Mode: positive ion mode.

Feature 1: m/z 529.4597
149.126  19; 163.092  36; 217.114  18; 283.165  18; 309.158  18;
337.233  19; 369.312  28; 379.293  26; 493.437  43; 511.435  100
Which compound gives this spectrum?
Composition C35H61O3+; not identified further. A better scan would help confirm this. Some main peaks are unassigned, so the spectrum may be mixed. Observed at 19.8 min.

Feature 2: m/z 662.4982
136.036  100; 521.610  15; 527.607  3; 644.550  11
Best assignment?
Reads as inorganic or metal-containing ion. A better scan would help confirm this. Confidence 0.78. Observed at 19.8 min.

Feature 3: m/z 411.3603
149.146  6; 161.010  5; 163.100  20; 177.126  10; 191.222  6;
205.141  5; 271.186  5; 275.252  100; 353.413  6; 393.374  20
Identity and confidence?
Tentative composition C29H47O+. A better scan would help confirm this. Some main peaks are unassigned, so the spectrum may be mixed. Observed at 19.8 min.

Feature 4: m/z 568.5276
95.085  2; 244.226  16 <C14H30NO2+>; 294.314  3; 306.314  26 <C21H40N+>; 324.325  34 <C21H42NO+>;
342.336  2; 532.507  12 <C35H66NO2+ loss of 2 H2O>; 550.518  100 <C35H68NO3+ loss of H2O>
Identity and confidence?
A weak lead: Cer 35:1;O3, C35H69NO4, [M+H]+. Confidence 0.56. Observed at 19.8 min.

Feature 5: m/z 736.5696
184.017  4; 259.239  6; 276.255  8; 280.265  7; 394.369  9;
538.565  59; 556.554  100 <C39H72O+•>; 558.564  23; 574.585  37; 718.657  6
Identity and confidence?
Composition C43H78NO8+; not identified further. Class: Sphingolipids. A better scan would help confirm this. Confidence 0.96. Observed at 19.9 min.

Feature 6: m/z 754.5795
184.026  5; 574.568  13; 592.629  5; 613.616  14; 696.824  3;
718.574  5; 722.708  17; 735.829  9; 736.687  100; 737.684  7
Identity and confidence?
Tentative composition C43H80NO9+. This ion alone may not settle the call. Some main peaks are unassigned, so the spectrum may be mixed. Observed at 19.9 min.

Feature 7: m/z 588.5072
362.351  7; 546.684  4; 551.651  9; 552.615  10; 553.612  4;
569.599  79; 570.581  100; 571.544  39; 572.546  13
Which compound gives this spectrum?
Reads as inorganic or metal-containing ion. Confidence 0.65. Observed at 20.0 min.

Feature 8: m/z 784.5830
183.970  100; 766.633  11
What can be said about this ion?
Tentative composition C44H83NO8P+. A better scan would help confirm this. Some main peaks are unassigned, so the spectrum may be mixed. Observed at 20.1 min.

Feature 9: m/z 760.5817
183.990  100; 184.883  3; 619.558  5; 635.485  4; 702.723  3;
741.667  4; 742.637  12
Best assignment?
Tentative composition C42H83NO8P+. A better scan would help confirm this. Some main peaks are unassigned, so the spectrum may be mixed. Observed at 20.1 min.

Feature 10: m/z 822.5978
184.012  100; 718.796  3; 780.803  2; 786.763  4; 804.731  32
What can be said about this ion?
Tentative composition C47H85NO8P+. Confidence 0.55. Observed at 20.1 min.

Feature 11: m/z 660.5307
95.085  57 <C7H11+>; 97.101  100 <C7H13+>; 109.101  53 <C8H13+>; 111.116  63 <C8H15+>; 123.116  37 <C9H15+>;
125.132  23 <C9H17+>; 137.132  20 <C10H17+>; 155.010  16 <C3H8O5P+>; 173.020  22 <C3H10O6P+>; 279.267  22 <C19H35O+>
What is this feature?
Tentative composition C37H75NO6P+. Class: Glycerophospholipids. Confidence 0.87. Observed at 20.3 min.

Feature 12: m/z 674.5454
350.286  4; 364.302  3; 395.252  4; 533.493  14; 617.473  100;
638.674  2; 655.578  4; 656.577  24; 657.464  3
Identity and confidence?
Tentative composition C38H77NO6P+. A better scan would help confirm this. Observed at 20.3 min.

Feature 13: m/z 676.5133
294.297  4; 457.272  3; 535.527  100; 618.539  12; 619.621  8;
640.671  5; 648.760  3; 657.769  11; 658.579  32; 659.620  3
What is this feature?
Reads as inorganic or metal-containing ion. Confidence 0.65. Observed at 20.3 min.

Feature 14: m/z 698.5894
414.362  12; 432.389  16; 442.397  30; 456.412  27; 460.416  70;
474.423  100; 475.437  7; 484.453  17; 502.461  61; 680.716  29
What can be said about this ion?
Composition C41H80NO7+; not identified further. A better scan would help confirm this. Observed at 20.3 min.

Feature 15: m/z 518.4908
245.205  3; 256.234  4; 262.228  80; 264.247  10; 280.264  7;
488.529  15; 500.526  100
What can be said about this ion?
Composition C34H64NO2+; not identified further. A better scan would help confirm this. Some main peaks are unassigned, so the spectrum may be mixed. Observed at 20.4 min.

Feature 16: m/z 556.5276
266.283  5 <C18H36N+>; 272.258  2; 284.294  7 <C18H38NO+>; 311.293  100 <C20H39O2+>; 520.507  3;
538.518  23 <C34H68NO3+ loss of H2O>; 556.529  14 <C34H70NO4+ precursor>
Best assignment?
Ion C34H70NO4+, likely [M+H]+ of C34H69NO4; structure open. Class: Sphingolipids. Confidence 0.74. Observed at 20.4 min.

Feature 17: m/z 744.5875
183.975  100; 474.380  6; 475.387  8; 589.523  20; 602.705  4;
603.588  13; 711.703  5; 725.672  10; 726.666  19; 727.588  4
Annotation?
Tentative composition C42H83NO7P+. A better scan would help confirm this. Confidence 0.72. Observed at 20.5 min.

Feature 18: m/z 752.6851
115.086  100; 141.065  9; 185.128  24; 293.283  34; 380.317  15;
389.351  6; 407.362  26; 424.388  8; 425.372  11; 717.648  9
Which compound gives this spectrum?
Ranked ion formulas (unconfirmed): C45H90N3O5+ 0.81. If right, neutral C45H89N3O5, [M+H]+. If C45H90N3O5+: peaks explained: 717.648 C45H85N2O4+, 425.372 C25H49N2O3+, 424.388 C25H50N3O2+, 407.362 C25H47N2O2+, 389.351 C25H45N2O+, 293.283 C20H37O+, 185.128 C9H17N2O2+, 141.065 C6H9N2O2+, 115.086 C5H11N2O+. Observed at 20.5 min.

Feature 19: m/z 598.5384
245.226  13 <C18H29+>; 262.252  69 <C18H32N+>; 263.236  18 <C18H31O+>; 280.262  75 <C18H34NO+>; 298.273  46 <C18H36NO2+>;
300.289  14 <C18H38NO2+>; 316.284  8 <C18H38NO3+>; 544.508  6 <C36H66NO2+ loss of 3 H2O>; 562.517  36 <C36H68NO3+ loss of 2 H2O>; 580.528  100 <C36H70NO4+ loss of H2O>
Best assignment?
A weak lead: Cer 36:1;O4, C36H71NO5, [M+H]+. Confidence 0.59. Observed at 20.5 min.

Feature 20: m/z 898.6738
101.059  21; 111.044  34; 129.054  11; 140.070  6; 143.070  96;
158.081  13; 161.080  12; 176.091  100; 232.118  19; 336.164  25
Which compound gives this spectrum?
By mass alone: 161.080 C7H13O4+, 158.081 C7H12NO3+, 143.070 C7H11O3+, 140.070 C7H10NO2+, 129.054 C6H9O3+, 111.044 C6H7O2+, 101.059 C5H9O2+. Observed at 20.6 min.

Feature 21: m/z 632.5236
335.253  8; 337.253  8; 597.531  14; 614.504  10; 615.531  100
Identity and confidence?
Reads as inorganic or metal-containing ion. Confidence 0.65. Observed at 20.6 min.

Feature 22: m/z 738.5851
259.183  7; 276.226  10; 396.326  7; 558.559  100 <C38H72NO+>; 560.552  15;
576.565  28; 597.540  10; 719.673  4; 720.641  9; 721.639  4
Which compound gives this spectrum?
Ion C43H80NO8+, likely [M+H]+ of C43H79NO8; structure open. Class: Sphingolipids. A better scan would help confirm this. Confidence 0.92. Observed at 20.6 min.

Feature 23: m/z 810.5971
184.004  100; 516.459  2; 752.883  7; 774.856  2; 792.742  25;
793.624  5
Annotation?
Tentative composition C46H85NO8P+. A better scan would help confirm this. Observed at 20.6 min.

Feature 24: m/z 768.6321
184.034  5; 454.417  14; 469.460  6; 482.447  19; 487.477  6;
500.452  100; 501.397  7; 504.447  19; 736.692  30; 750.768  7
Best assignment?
Tentative composition C45H86NO8+. A better scan would help confirm this. Observed at 20.7 min.

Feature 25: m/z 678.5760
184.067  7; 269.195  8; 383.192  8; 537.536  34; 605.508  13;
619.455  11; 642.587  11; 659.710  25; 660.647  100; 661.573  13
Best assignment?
Composition C38H81NO6P+; not identified further. A better scan would help confirm this. Observed at 20.8 min.

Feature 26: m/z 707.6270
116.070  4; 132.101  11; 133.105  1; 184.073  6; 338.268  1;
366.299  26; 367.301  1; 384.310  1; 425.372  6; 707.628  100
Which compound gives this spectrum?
Ranked ion formulas (unconfirmed): C43H83N2O5+ 0.81. If C43H83N2O5+: main product ions: 425.372 C25H49N2O3+, 384.310 C22H42NO4+, 366.299 C22H40NO3+, 338.268 C20H36NO3+, 132.101 C6H14NO2+, 116.070 C5H10NO2+. Observed at 20.8 min.

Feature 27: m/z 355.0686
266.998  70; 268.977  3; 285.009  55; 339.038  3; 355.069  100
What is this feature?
Reads as siloxane background ion. Confidence 0.95. Observed at 20.8 min.

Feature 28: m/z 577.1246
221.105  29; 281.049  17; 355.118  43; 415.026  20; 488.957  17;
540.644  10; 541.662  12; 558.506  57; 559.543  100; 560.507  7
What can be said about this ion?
Reads as siloxane background ion. A better scan would help confirm this. Confidence 0.93. Observed at 20.9 min.

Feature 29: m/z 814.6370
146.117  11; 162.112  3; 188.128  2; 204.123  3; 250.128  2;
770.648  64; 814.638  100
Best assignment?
Losses from the precursor: CO2 to 770.648. By mass alone: 146.117 C7H16NO2+. Observed at 20.9 min.

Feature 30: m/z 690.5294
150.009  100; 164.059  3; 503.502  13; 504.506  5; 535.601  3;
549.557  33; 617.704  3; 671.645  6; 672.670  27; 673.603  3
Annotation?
Reads as inorganic or metal-containing ion. Confidence 0.65. Observed at 21.0 min.

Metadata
Source given for the study: soil microbial community
Acquired on: LTQ Orbitrap Velos Pro
Method: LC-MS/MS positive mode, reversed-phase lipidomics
Material: arid grassland soil
Time: 30 min after wet-up
Treatment: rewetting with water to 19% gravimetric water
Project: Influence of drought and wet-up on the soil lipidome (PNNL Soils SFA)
Tags: soil lipidomics, drought, wet-up
